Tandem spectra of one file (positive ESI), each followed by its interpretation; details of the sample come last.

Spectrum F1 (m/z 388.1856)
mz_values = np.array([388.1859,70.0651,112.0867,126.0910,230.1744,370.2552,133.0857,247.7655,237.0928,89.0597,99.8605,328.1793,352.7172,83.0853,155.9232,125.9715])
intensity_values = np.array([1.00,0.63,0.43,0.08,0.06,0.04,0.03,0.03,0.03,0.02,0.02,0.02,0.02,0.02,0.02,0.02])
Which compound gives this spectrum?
Tentative formulas, best first: C20H26N3O5+ 0.82. The first would be C20H25N3O5 as [M+H]+. If C20H26N3O5+: fragment formulas: 126.0910 C7H12NO+, 112.0867 C5H10N3+, 70.0651 C4H8N+. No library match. Eluted at 636 s.

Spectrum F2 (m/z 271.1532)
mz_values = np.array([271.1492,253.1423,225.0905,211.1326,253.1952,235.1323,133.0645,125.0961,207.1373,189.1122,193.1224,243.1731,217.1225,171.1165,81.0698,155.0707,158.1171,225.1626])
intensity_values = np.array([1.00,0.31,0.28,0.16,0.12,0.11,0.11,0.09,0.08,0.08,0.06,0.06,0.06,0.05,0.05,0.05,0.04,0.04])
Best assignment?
Precursor loses H2O to 253.1423, 2 H2O to 235.1323, C2H4O2 to 211.1326, C6H10O4 to 125.0961. Fragments with one fitting formula: 171.1165 C13H15+, 125.0961 C8H13O+, 81.0698 C6H9+. No confident formula. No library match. Eluted at 647 s.

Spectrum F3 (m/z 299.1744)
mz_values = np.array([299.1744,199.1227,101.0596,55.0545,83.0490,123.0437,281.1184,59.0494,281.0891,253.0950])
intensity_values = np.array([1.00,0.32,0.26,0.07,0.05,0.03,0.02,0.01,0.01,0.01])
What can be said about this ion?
Tentative formulas, best first: C18H23N2O2+ 0.86. The first would be C18H22N2O2 as [M+H]+. If C18H23N2O2+: main product ions: 199.1227 C13H15N2+, 123.0437 C7H7O2+, 101.0596 C5H9O2+, 83.0490 C5H7O+, 59.0494 C3H7O+, 55.0545 C4H7+. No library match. Eluted at 634 s.

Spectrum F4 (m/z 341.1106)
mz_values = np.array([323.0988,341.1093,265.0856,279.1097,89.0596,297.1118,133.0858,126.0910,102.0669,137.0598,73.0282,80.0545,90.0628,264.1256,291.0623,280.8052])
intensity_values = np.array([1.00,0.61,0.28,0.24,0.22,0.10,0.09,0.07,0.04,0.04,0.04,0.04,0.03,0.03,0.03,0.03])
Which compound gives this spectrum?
Likely formula C16H18N2O5 ([M+Na]+, ion C16H18N2NaO5+). This ion alone may not settle the call. Confidence 0.84. Eluted at 623 s.
Fragment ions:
  89.0596 C4H9O2+
  126.0910 C7H12NO+
  133.0858 C6H13O3+
  279.1097 C15H16N2NaO2+ (CH2O3 lost)
  323.0988 C16H16N2NaO4+ (H2O lost)
  341.1093 C16H18N2NaO5+ precursor

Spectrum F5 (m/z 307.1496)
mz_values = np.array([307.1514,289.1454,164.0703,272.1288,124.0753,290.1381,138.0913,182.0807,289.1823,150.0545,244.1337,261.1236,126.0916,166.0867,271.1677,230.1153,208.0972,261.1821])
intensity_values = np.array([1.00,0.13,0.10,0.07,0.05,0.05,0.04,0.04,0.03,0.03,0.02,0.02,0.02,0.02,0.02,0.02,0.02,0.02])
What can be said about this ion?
Fragments with one fitting formula: 138.0913 C8H12NO+, 126.0916 C7H12NO+, 124.0753 C7H10NO+. No confident formula. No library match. Eluted at 633 s.

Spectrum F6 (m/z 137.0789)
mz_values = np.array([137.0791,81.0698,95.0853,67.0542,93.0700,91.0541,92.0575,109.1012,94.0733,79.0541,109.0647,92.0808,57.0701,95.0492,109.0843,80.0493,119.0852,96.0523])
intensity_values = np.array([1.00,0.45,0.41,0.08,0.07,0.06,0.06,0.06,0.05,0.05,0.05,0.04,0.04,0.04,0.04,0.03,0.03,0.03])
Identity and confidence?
Best ion formula, uncertain: C8H10NO+. The selected precursor is its M+1 isotope peak. Confidence 0.77. Eluted at 624 s.

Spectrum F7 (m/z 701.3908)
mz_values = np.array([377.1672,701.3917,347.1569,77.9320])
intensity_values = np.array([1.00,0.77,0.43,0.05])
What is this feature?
Best ion formula, uncertain: C30H62NaO16+. This ion alone may not settle the call. Eluted at 623 s.

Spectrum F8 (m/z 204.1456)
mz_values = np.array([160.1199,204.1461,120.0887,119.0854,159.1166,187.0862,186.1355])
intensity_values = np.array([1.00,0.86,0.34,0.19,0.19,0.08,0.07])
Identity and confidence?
The ion is C14H19O+. The selected precursor is its M+1 isotope peak. Eluted at 620 s.

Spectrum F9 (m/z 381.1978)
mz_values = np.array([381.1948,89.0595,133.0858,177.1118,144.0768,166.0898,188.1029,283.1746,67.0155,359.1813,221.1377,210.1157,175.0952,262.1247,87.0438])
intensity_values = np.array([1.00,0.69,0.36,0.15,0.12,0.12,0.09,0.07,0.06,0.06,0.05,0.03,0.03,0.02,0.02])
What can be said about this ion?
Fragments with one fitting formula: 144.0768 C5H10N3O2+, 133.0858 C6H13O3+, 89.0595 C4H9O2+. Commonly read as 133.0858 (polyethylene glycol unit), 89.0595 (polyethylene glycol unit), though other structures fit. No confident formula. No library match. Eluted at 625 s.

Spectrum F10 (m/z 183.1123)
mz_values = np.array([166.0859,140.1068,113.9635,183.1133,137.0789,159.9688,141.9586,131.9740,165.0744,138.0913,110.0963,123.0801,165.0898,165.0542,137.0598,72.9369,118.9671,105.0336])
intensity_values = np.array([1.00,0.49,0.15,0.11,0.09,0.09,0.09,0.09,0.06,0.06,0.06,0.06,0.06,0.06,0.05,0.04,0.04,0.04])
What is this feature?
Likely formula C9H14N2O2 ([M+H]+, ion C9H15N2O2+). Confidence 0.84. Eluted at 617 s.
Fragment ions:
  110.0963 C7H12N+ (C2H3NO2 lost)
  123.0801 C8H11O+ (CH4N2O lost)
  137.0598 C8H9O2+ (CH6N2 lost)
  138.0913 C8H12NO+ (CH3NO lost)
  140.1068 C8H14NO+ (HNCO lost)
  166.0859 C9H12NO2+ (NH3 lost)
  183.1133 C9H15N2O2+ precursor

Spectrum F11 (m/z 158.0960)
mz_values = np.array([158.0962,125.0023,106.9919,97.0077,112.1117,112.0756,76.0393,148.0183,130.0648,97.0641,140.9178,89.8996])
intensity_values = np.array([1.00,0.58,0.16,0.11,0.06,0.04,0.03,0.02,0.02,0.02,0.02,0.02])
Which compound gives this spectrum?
Best ion formula, uncertain: C11H12N+. Possibly formed in the source. Eluted at 615 s.

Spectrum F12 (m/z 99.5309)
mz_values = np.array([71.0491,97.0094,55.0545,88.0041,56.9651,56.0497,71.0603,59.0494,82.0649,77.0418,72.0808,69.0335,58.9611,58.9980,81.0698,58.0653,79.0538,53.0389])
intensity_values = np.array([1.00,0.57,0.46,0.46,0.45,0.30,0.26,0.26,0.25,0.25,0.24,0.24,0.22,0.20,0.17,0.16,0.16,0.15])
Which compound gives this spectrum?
No confident formula. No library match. Eluted at 628 s.

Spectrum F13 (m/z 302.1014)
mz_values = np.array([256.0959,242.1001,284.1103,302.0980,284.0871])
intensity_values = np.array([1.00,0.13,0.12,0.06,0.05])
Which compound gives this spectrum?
Likely formula C16H15NO5 ([M+H]+, ion C16H16NO5+). Confidence 0.86. Eluted at 622 s.
Fragment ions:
  256.0959 C15H14NO3+ (CH2O2 lost)

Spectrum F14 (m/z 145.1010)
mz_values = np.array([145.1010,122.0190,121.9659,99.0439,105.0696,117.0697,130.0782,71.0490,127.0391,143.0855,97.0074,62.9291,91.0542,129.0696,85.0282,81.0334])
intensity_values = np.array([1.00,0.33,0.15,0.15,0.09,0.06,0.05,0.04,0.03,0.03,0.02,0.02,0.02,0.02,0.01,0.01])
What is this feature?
Best ion formula, uncertain: C11H13+. Eluted at 622 s.

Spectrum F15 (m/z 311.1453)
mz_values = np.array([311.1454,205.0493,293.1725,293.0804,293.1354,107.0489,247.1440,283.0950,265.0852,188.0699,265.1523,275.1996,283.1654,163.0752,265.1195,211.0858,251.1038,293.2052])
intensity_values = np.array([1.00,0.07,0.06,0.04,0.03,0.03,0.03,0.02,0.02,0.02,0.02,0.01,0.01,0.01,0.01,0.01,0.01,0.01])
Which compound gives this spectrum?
Precursor loses H2O to 293.1354. Fragments with one fitting formula: 107.0489 C7H7O+. No confident formula. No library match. Eluted at 620 s.

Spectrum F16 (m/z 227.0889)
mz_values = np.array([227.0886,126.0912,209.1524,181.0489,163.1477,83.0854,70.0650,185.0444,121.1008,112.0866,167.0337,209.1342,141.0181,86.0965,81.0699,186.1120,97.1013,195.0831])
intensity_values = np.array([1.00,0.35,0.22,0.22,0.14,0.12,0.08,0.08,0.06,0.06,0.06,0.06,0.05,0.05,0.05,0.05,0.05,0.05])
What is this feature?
Fragments with one fitting formula: 112.0866 C5H10N3+, 97.1013 C7H13+, 83.0854 C6H11+, 81.0699 C6H9+, 70.0650 C4H8N+. Commonly read as 70.0650 (proline immonium), though other structures fit. No confident formula. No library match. Eluted at 613 s.

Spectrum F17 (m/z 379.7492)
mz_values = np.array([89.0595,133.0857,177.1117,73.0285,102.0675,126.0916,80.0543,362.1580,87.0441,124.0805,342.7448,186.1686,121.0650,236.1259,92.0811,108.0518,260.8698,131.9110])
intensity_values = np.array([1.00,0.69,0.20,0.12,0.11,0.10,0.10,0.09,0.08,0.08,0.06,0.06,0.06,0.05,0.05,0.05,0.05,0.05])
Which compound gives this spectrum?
Fragments with one fitting formula: 133.0857 C6H13O3+, 126.0916 C7H12NO+, 121.0650 C8H9O+, 89.0595 C4H9O2+, 87.0441 C4H7O2+, 73.0285 C3H5O2+. Commonly read as 133.0857 (polyethylene glycol unit), 89.0595 (polyethylene glycol unit), though other structures fit. No confident formula. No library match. Eluted at 627 s.

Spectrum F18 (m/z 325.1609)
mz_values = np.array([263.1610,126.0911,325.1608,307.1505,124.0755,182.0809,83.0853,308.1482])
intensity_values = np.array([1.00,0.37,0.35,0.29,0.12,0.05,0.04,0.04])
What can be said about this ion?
Likely formula C15H26O6 ([M+Na]+, ion C15H26NaO6+). A better scan would help confirm this. Confidence 0.87. Eluted at 620 s.
Fragment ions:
  83.0853 C6H11+
  263.1610 C14H24NaO3+ (CH2O3 lost)
  307.1505 C15H24NaO5+ (H2O lost)
  325.1608 C15H26NaO6+ precursor

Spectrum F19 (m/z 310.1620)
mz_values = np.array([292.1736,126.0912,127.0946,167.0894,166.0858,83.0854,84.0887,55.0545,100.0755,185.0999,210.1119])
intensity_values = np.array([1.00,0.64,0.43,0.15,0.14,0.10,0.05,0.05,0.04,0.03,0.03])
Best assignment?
Fragments with one fitting formula: 126.0912 C7H12NO+, 83.0854 C6H11+. No confident formula. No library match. Eluted at 628 s.

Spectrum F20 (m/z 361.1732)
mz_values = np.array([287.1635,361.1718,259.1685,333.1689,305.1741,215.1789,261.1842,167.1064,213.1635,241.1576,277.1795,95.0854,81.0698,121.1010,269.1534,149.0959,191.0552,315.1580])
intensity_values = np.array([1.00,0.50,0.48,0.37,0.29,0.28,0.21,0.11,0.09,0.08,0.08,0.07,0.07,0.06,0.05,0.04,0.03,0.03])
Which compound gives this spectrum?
Best ion formula, uncertain: C17H26N2NaO5+. This ion alone may not settle the call. Eluted at 642 s.

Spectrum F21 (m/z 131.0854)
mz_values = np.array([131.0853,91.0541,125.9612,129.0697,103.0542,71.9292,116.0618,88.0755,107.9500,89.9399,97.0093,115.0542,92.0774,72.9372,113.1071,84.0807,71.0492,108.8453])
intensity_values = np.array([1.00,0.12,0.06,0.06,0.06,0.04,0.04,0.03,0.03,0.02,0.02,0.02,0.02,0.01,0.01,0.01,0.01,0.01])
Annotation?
Precursor loses C2H4 to 103.0542. Fragments with one fitting formula: 129.0697 C10H9+, 115.0542 C9H7+, 103.0542 C8H7+, 91.0541 C7H7+. Commonly read as 91.0541 (benzyl or tropylium), though other structures fit. No confident formula. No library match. Eluted at 622 s.

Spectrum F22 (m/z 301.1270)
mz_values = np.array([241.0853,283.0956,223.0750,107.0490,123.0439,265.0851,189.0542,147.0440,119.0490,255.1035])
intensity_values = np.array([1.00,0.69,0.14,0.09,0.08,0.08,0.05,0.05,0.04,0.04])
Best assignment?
Fragments with one fitting formula: 123.0439 C7H7O2+, 107.0490 C7H7O+. No confident formula. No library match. Eluted at 618 s.

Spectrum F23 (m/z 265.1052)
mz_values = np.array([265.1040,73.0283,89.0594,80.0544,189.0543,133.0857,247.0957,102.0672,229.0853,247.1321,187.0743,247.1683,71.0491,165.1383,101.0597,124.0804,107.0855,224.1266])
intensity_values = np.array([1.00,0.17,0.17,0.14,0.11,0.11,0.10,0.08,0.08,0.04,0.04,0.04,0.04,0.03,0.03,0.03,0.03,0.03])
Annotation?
Precursor loses H2O to 247.0957, 2 H2O to 229.0853. Fragments with one fitting formula: 133.0857 C6H13O3+, 107.0855 C8H11+, 101.0597 C5H9O2+, 89.0594 C4H9O2+, 73.0283 C3H5O2+, 71.0491 C4H7O+. Commonly read as 133.0857 (polyethylene glycol unit), 89.0594 (polyethylene glycol unit), though other structures fit. No confident formula. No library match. Eluted at 613 s.

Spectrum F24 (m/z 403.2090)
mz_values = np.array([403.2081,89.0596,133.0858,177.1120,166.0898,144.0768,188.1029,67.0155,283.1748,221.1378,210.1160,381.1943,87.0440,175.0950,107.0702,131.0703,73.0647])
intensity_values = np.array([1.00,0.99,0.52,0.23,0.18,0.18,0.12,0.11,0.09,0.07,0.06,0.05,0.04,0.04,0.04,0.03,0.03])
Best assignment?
Fragments with one fitting formula: 144.0768 C5H10N3O2+, 133.0858 C6H13O3+, 89.0596 C4H9O2+. Commonly read as 133.0858 (polyethylene glycol unit), 89.0596 (polyethylene glycol unit), though other structures fit. No confident formula. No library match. Eluted at 632 s.

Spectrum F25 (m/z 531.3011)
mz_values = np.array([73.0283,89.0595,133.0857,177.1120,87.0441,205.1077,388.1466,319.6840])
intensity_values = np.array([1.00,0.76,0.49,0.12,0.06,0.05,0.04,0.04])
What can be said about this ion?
Best ion formula, uncertain: C23H47O13+. Confidence 0.70. Eluted at 635 s.
Fragment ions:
  73.0283 C3H5O2+
  87.0441 C4H7O2+
  89.0595 C4H9O2+
  133.0857 C6H13O3+
  177.1120 C8H17O4+
  205.1077 C9H17O5+
Ranked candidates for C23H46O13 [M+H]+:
  O=C(O)CCOCCOCCOCCOCCOCCOCCOCCOCCOCCOCCO, p=0.11
  O=COCCOCCOCCOCCOCCOCCOCCOCCOCCOCCOCCO (in silico), p=0.07
  COC(=O)COCCOCCOCCOCCOCCOCCOCCOCCOCCOCCO, p=0.06
  not listed, p=0.76

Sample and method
Species: Homo sapiens
Preparation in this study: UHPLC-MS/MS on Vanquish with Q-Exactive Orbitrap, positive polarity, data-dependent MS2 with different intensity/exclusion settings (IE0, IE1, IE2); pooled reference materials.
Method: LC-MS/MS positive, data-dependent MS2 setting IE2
Extract: lyophilized
Treatment: vegan diet
Material: stool
Data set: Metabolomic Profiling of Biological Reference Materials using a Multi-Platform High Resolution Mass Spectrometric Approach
